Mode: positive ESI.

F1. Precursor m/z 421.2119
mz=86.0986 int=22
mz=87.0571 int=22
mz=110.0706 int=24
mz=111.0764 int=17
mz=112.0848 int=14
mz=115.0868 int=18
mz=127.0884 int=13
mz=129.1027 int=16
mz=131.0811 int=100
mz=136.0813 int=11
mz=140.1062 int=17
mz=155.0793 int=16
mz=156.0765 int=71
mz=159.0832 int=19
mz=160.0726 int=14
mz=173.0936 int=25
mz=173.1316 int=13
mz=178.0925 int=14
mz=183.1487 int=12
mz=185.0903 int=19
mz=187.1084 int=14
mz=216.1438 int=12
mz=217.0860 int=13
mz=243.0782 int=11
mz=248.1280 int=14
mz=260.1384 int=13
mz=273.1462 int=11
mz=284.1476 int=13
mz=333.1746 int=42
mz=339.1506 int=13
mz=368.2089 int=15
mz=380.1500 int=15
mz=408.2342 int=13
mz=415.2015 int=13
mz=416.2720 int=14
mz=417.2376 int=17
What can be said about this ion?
Low-mass fragments fit 156.0765 C6H10N3O2+, 131.0811 C5H11N2O2+, 115.0868 C5H11N2O+. Retention time: 1.0 min.

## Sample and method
Source given for the study: multiple bacteria species
Instrument: maXis
Strain: Porphyromonas sp. KLE1280
Extract: methanol
Time: 72 h anaerobic incubation
Medium: fecal culture medium with bile salts
Method: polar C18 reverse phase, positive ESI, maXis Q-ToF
Material: bacterial culture
Dataset: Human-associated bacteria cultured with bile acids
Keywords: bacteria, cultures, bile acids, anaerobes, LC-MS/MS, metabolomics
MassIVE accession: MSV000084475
